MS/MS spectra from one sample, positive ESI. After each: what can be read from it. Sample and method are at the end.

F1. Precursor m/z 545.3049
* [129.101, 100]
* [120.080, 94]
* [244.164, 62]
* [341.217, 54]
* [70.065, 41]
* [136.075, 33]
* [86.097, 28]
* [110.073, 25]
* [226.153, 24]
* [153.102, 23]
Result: Small ions: 153.102 C8H13N2O+, 120.080 C8H10N+, 86.097 C5H12N+, 70.065 C4H8N+. Often a marker: 120.080 (phenylalanine immonium), 86.097 (leucine or isoleucine immonium), 70.065 (proline immonium); isomers are possible. It comes off at 234 s.

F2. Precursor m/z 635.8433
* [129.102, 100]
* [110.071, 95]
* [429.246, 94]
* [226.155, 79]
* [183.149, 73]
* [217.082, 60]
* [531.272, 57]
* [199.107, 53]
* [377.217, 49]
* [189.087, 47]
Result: Small ions: 129.102 C6H13N2O+, 110.071 C5H8N3+. Often a marker: 110.071 (histidine immonium); isomers are possible. It comes off at 237 s.

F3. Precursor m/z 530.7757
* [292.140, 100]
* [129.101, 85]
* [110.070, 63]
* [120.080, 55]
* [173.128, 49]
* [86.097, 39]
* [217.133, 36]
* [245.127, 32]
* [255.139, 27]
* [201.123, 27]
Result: Small ions: 120.080 C8H10N+, 110.070 C5H8N3+. Often a marker: 120.080 (phenylalanine immonium), 110.070 (histidine immonium); isomers are possible. It comes off at 238 s.

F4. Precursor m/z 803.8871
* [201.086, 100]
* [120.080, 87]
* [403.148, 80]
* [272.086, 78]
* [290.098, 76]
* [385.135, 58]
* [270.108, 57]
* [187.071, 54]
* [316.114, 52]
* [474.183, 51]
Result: Unknown. It comes off at 241 s.

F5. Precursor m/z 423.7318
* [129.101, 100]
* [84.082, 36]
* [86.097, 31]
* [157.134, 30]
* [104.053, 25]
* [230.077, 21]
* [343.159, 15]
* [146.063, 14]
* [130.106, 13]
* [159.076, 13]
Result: Small ions: 159.076 C6H11N2O3+, 157.134 C8H17N2O+, 86.097 C5H12N+, 84.082 C5H10N+. Often a marker: 84.082 (lysine or pipecolate immonium); isomers are possible. It comes off at 242 s.

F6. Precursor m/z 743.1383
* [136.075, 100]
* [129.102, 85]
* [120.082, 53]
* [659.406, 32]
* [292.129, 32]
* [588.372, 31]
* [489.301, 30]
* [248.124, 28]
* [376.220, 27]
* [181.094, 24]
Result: Small ions: 129.102 C6H13N2O+, 120.082 C8H10N+. Often a marker: 120.082 (phenylalanine immonium); isomers are possible. It comes off at 249 s.

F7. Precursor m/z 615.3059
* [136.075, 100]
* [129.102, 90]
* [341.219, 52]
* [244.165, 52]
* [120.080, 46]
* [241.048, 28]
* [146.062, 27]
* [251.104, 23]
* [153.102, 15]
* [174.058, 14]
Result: Small ions: 129.102 C6H13N2O+, 120.080 C8H10N+. Often a marker: 120.080 (phenylalanine immonium); isomers are possible. It comes off at 255 s.

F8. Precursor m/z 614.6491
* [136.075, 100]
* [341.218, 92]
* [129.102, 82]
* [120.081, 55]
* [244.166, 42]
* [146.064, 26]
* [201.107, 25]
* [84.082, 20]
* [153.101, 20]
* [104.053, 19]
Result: Small ions: 120.081 C8H10N+. Often a marker: 120.081 (phenylalanine immonium); isomers are possible. It comes off at 255 s.

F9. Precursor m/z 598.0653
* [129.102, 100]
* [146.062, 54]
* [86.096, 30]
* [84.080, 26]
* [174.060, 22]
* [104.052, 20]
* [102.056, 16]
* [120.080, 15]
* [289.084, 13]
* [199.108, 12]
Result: Small ions: 120.080 C8H10N+, 102.056 C4H8NO2+, 86.096 C5H12N+, 84.080 C5H10N+. Often a marker: 120.080 (phenylalanine immonium), 86.096 (leucine or isoleucine immonium), 84.080 (lysine or pipecolate immonium); isomers are possible. It comes off at 259 s.

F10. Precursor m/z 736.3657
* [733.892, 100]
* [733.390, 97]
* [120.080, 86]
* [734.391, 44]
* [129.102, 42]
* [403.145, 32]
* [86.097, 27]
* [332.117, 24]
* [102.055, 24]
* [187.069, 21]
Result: Small ions: 120.080 C8H10N+, 102.055 C4H8NO2+, 86.097 C5H12N+. Often a marker: 120.080 (phenylalanine immonium), 86.097 (leucine or isoleucine immonium); isomers are possible. It comes off at 262 s.

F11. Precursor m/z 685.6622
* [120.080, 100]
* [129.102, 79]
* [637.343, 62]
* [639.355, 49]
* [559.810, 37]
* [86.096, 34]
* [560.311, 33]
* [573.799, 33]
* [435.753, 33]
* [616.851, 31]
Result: Small ions: 129.102 C6H13N2O+, 86.096 C5H12N+. Often a marker: 86.096 (leucine or isoleucine immonium); isomers are possible. It comes off at 265 s.

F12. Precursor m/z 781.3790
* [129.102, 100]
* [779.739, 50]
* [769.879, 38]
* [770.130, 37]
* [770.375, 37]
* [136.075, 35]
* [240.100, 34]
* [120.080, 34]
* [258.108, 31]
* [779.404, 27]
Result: Small ions: 120.080 C8H10N+. Often a marker: 120.080 (phenylalanine immonium); isomers are possible. It comes off at 267 s.

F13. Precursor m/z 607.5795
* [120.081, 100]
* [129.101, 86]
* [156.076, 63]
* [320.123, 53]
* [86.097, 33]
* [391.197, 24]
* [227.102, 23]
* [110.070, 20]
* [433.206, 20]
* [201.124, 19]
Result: Small ions: 156.076 C6H10N3O2+, 120.081 C8H10N+, 110.070 C5H8N3+, 86.097 C5H12N+. Often a marker: 120.081 (phenylalanine immonium), 110.070 (histidine immonium); isomers are possible. It comes off at 270 s.

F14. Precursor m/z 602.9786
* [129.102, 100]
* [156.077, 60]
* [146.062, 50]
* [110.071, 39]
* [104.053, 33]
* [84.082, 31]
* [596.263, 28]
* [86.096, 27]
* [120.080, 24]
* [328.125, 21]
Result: Small ions: 156.077 C6H10N3O2+, 86.096 C5H12N+. Often a marker: 86.096 (leucine or isoleucine immonium); isomers are possible. It comes off at 272 s.

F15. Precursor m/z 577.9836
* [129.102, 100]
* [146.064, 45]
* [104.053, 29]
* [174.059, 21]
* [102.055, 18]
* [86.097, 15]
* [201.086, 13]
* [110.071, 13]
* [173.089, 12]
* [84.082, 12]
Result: Small ions: 110.071 C5H8N3+, 102.055 C4H8NO2+, 86.097 C5H12N+, 84.082 C5H10N+. It comes off at 283 s.

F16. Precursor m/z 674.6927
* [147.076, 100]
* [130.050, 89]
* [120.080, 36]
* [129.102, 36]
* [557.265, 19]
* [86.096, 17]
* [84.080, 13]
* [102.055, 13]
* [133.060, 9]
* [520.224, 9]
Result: Small ions: 147.076 C5H11N2O3+, 130.050 C5H8NO3+, 102.055 C4H8NO2+, 86.096 C5H12N+, 84.080 C5H10N+. Often a marker: 86.096 (leucine or isoleucine immonium); isomers are possible. It comes off at 283 s.

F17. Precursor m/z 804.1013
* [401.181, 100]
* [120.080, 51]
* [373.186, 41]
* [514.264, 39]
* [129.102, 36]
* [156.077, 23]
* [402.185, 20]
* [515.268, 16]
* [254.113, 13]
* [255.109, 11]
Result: Small ions: 120.080 C8H10N+. Often a marker: 120.080 (phenylalanine immonium); isomers are possible. It comes off at 285 s.

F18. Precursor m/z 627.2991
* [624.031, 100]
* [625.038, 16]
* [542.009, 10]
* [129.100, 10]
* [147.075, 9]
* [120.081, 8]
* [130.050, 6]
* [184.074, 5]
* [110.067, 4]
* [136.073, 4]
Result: Small ions: 130.050 C5H8NO3+, 120.081 C8H10N+. It comes off at 292 s.

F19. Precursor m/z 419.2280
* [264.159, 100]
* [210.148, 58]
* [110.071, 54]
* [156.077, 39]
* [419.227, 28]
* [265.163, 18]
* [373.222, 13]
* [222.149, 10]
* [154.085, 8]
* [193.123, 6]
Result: Formula candidates: C21H31N4O5+ (88% of fragment height). Mass differences fit CH2O2 to 373.222. Small ions: 156.077 C6H10N3O2+, 110.071 C5H8N3+. Often a marker: 110.071 (histidine immonium); isomers are possible. It comes off at 295 s.

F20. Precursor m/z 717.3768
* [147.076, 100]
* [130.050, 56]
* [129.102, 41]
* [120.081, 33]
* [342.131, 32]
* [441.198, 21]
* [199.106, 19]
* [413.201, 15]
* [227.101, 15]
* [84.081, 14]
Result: Small ions: 147.076 C5H11N2O3+, 130.050 C5H8NO3+, 120.081 C8H10N+, 84.081 C5H10N+. Often a marker: 120.081 (phenylalanine immonium); isomers are possible. It comes off at 299 s.

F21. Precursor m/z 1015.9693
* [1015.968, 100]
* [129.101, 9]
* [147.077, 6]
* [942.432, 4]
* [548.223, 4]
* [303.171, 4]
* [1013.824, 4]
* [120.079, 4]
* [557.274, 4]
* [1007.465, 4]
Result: Unknown. It comes off at 301 s.

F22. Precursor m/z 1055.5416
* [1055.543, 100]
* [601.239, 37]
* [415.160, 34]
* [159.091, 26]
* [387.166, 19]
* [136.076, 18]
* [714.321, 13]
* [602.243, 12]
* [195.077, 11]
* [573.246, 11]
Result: Small ions: 159.091 C10H11N2+. Often a marker: 159.091 (tryptophan immonium); isomers are possible. It comes off at 308 s.

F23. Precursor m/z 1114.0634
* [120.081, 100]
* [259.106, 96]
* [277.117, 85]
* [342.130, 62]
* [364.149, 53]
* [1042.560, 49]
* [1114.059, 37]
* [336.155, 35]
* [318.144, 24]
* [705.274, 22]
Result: Small ions: 120.081 C8H10N+. Often a marker: 120.081 (phenylalanine immonium); isomers are possible. It comes off at 331 s.

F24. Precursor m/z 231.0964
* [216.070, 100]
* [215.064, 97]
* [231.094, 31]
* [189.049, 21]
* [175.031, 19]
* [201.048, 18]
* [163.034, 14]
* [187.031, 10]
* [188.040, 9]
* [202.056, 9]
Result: Mass differences fit C3H6 to 189.049, C5H8 to 163.034. It comes off at 350 s.

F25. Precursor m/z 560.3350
* [184.073, 100] C5H15NO4P+
* [104.107, 28] C5H14NO+
* [542.322, 24] C28H49NO7P+
* [258.109, 10] C8H21NO6P+
* [543.328, 8]
* [125.000, 6] C2H6O4P+
* [501.260, 6] C25H42O8P+
* [185.072, 4]
* [502.274, 4]
* [86.093, 4]
Result: Likely formula C28H50NO8P ([M+H]+, ion C28H51NO8P+). Class: Glycerophospholipids. Estimated probability 0.99. It comes off at 359 s.

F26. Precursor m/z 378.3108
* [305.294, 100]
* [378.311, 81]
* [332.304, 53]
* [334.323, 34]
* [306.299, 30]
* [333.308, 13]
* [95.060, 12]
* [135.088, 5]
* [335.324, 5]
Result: Mass differences fit CH2O2 to 332.304. Small ions: 95.060 C5H7N2+. It comes off at 366 s.

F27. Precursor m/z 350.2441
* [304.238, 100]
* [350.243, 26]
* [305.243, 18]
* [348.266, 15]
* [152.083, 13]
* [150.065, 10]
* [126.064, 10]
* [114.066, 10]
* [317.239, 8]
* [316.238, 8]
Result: Formula candidates: C19H32N3O3+ (60% of fragment height). Top candidate: [M+H]+ of C19H31N3O3. Under C19H32N3O3+: assigned ions: 304.238 C18H30N3O+, 114.066 C4H8N3O+. Mass differences fit CH2O2 to 304.238. It comes off at 374 s.

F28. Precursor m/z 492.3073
* [184.073, 100] C5H15NO4P+
* [437.196, 49]
* [104.107, 17] C5H14NO+
* [492.309, 13] C24H47NO7P+ (precursor)
* [438.202, 8]
* [146.985, 7] C4H4O4P+
* [258.110, 7] C8H21NO6P+
* [309.243, 7] C19H33O3+
* [285.244, 6]
* [474.297, 5] C24H45NO6P+
Result: Probably LPC 16:2, C24H46NO7P, as [M+H]+. Estimated probability 0.83. It comes off at 378 s.

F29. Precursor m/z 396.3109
* [396.311, 100] C23H42NO4+ (precursor)
* [85.029, 73] C4H5O2+
* [144.101, 23]
* [217.198, 6]
* [147.114, 6]
* [133.102, 5] C10H13+
* [81.071, 4]
* [109.100, 4] C8H13+
* [161.133, 4] C12H17+
* [123.114, 4]
Result: Ion formula C23H42NO4+; adduct and structure open. Class: Fatty Acyls. A better scan would help confirm this. Estimated probability 0.96. It comes off at 397 s.

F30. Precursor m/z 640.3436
* [361.272, 100] C23H37O3+
* [337.272, 60] C21H37O3+
* [556.298, 34]
* [188.091, 33] C8H14NO4+
* [362.279, 32]
* [283.020, 27] C8H12O9P+
* [463.220, 20]
* [203.181, 16]
* [269.226, 16] C20H29+
* [557.306, 15] C25H50O11P+
Result: Best ion formula, uncertain: C29H55NO12P+. Estimated probability 0.82. It comes off at 399 s.
Candidates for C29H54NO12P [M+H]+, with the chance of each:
CCCCCC=CCC=CCCCCCCCC(=O)OCC(O)COP(=O)(O)OCCNCC1(O)OCC(O)C(O)C1O, p=0.16
CCCCCC=CCC=CCCCCCCCC(=O)OC(CO)COP(=O)(O)OCCNCC1(O)OCC(O)C(O)C1O, p=0.12
Hexosyl LPE 18:2, CCCCCC=CCC=CCCCCCCCC(=O)OC(CO)COP(=O)(O)OCCNC1OC(CO)C(O)C(O)C1O, p=0.03
not listed, p=0.69

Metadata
Source given for the study: food metagenome
Acquired on: maXis
Preparation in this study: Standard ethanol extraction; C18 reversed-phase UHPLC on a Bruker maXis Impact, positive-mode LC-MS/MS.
This injection: extract: ethanol; method: C18 RP-UHPLC, positive mode, maXis Impact
Study: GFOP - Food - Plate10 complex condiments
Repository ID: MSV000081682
